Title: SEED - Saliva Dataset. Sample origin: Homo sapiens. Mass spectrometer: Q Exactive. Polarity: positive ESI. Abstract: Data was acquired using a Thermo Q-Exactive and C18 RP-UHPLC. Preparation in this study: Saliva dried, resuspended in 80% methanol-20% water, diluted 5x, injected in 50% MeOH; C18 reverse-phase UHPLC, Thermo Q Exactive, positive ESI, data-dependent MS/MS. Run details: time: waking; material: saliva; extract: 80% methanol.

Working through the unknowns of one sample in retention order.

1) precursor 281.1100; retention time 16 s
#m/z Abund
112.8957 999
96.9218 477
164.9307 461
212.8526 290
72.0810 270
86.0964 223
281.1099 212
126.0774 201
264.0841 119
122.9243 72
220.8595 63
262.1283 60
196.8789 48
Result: Losses from the precursor: NH3 to 264.0841. Small ions: 86.0964 C5H12N+, 72.0810 C4H10N+.

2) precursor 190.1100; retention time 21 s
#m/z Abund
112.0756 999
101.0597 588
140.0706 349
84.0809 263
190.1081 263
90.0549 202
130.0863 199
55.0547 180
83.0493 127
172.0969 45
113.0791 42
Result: Small ions: 84.0809 C5H10N+, 55.0547 C4H7+.

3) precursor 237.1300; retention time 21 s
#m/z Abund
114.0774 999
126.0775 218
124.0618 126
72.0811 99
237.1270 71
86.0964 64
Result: No confident match or formula.

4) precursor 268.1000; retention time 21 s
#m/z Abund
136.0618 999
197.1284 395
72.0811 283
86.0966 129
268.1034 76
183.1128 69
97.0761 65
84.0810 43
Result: Small ions: 86.0966 C5H12N+, 72.0811 C4H10N+.

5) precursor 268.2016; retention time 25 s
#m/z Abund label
268.2010 999 precursor
197.1283 955 C10H17N2O2+ (C4H9N lost)
72.0811 609 C4H10N+
136.0619 367
86.0965 235 C5H12N+
97.0759 216 C5H9N2+
196.1440 118 C10H18N3O+ (C4H8O lost)
251.1748 103 C14H23N2O2+ (NH3 lost)
70.0652 102 C4H8N+
183.1121 92 C9H15N2O2+ (C5H11N lost)
84.0808 78 C5H10N+
101.0596 43 C5H9O2+
Result: Best ion formula, uncertain: C14H26N3O2+. Estimated probability 0.74.

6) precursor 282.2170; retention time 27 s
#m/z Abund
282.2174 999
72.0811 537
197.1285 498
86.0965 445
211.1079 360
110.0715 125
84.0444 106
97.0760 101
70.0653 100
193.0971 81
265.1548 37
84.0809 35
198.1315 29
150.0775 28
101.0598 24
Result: Formula candidates: C15H28N3O2+ (score 0.16, explains 70%). Small ions: 110.0715 C5H8N3+, 97.0760 C5H9N2+, 86.0965 C5H12N+, 84.0809 C5H10N+, 84.0444 C4H6NO+, 72.0811 C4H10N+, 70.0653 C4H8N+.

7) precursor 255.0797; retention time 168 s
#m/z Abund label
118.0651 999 C8H8N+
150.0372 834 C8H8NS+
255.0793 799 precursor
232.9290 414
152.0529 372 C8H10NS+
84.9597 343
196.0426 339 C9H10NO2S+ (C2H5NO lost)
158.9279 292
250.9389 266
192.0476 137 C10H10NOS+ (CH5NO2 lost)
209.0740 122 C10H13N2OS+ (CH2O2 lost)
198.0582 116 C9H12NO2S+ (C2H3NO lost)
204.9339 96
216.8639 75
87.8935 67
72.9870 65
116.8927 63
59.9573 61
Result: Ion C11H15N2O3S+, likely [M+H]+ of C11H14N2O3S; structure open. Estimated probability 0.82.

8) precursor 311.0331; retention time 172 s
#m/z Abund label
208.0064 999 C9H6NO3S+
192.0115 220 C9H6NO2S+
293.0214 145
265.0270 89 C11H9N2O4S+ (CH2O2 lost)
311.0315 70 precursor
209.0111 41
Result: Best ion formula, uncertain: C12H11N2O6S+. Estimated probability 0.78.
